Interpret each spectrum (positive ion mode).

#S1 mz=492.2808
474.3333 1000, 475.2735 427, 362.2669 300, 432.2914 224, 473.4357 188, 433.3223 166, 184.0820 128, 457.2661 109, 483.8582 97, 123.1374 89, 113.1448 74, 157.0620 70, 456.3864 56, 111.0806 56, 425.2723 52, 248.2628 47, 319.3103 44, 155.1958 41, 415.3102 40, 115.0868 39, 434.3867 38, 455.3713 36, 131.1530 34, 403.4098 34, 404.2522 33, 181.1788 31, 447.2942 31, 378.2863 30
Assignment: The ion is C23H42NO10+. This scan alone may not settle the call. tR 6.3 min.

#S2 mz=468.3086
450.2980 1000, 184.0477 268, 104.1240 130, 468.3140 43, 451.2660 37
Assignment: Mass differences fit H2O to 450.2980. The ion is C22H47NO7P+. Likely class: Glycerophospholipids. This scan alone may not settle the call. Estimated probability 0.93. tR 6.4 min.

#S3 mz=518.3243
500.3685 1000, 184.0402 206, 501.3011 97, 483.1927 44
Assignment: The ion is C26H49NO7P+. This scan alone may not settle the call. Much of the strong signal is not assigned to this ion. tR 6.4 min.

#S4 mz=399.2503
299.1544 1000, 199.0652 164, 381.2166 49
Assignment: The ion is C18H40O7P+. This scan alone may not settle the call. Much of the strong signal is not assigned to this ion. tR 6.4 min.

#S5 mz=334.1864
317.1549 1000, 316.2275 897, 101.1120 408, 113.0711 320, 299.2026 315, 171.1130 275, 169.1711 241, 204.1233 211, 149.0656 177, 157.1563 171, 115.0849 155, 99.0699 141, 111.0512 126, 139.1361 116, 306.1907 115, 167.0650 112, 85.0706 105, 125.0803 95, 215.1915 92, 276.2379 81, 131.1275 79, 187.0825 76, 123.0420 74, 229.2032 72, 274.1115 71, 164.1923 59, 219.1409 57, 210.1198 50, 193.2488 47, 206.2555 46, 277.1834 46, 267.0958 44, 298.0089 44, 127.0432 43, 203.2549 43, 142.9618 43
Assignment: Mass differences fit CO to 306.1907. The ion is C15H28NO7+. This scan alone may not settle the call. tR 6.5 min.

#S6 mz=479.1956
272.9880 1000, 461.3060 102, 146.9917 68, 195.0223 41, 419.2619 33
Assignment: Tentative composition C21H37O8P2+. This scan alone may not settle the call. Much of the strong signal is not assigned to this ion. tR 6.5 min.

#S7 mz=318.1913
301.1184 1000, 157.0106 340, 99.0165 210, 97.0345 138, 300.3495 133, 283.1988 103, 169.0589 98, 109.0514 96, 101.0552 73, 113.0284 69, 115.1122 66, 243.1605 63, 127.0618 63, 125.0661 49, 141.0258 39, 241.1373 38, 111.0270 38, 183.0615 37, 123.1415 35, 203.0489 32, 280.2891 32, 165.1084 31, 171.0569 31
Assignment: The ion is C15H28NO6+. This scan alone may not settle the call. Much of the strong signal is not assigned to this ion. tR 6.6 min.

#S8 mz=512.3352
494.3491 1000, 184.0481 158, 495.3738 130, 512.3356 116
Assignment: The ion is C24H51NO8P+. This scan alone may not settle the call. Much of the strong signal is not assigned to this ion. tR 6.7 min.

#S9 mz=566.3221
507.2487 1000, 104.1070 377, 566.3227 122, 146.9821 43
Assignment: Mass differences fit C3H9N to 507.2487. Fragment formulas: 507.2487 C25H41NaO7P+, 146.9821 C2H5NaO4P+, 104.1070 C5H14NO+. Probably LPC 20:4, C28H50NO7P, as [M+Na]+. Estimated probability 0.89. tR 6.7 min.

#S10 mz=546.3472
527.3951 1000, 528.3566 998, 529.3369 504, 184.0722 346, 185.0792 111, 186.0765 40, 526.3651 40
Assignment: Tentative composition C28H51NO7P+. What was isolated is the M+2 isotope of that ion. tR 6.7 min.

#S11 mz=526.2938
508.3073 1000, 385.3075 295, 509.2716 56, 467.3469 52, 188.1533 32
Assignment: Tentative composition C30H36N7O2+. This scan alone may not settle the call. tR 6.8 min.

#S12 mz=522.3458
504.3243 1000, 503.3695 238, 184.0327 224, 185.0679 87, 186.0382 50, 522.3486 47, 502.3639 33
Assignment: Tentative composition C26H51NO7P+. What was isolated is the M+2 isotope of that ion. tR 6.9 min.

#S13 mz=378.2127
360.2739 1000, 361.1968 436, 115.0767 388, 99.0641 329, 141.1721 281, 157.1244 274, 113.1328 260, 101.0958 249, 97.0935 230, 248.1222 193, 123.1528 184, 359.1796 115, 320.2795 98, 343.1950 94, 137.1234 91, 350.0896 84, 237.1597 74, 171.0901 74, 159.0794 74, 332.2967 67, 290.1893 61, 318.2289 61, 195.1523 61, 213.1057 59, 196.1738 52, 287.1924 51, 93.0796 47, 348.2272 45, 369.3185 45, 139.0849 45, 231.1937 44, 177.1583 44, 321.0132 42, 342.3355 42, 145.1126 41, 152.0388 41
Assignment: Tentative composition C17H32NO8+. This scan alone may not settle the call. tR 7.0 min.

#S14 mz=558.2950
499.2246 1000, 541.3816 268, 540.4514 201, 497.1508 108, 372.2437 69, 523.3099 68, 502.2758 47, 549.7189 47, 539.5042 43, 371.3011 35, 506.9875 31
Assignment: Tentatively the lipid LPC 18:2 (C26H50NO7P, [M+K]+). This ion alone may not settle the call. Estimated probability 0.60. tR 7.0 min.

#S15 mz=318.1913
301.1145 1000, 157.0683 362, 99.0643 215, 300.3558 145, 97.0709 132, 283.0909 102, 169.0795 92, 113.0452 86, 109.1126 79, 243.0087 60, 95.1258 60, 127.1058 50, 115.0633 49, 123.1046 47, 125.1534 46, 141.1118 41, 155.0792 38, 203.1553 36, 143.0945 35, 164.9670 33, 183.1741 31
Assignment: The ion is C15H28NO6+. This scan alone may not settle the call. Much of the strong signal is not assigned to this ion. tR 7.1 min.

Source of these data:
MS platform: LTQ Velos ETD
Sample: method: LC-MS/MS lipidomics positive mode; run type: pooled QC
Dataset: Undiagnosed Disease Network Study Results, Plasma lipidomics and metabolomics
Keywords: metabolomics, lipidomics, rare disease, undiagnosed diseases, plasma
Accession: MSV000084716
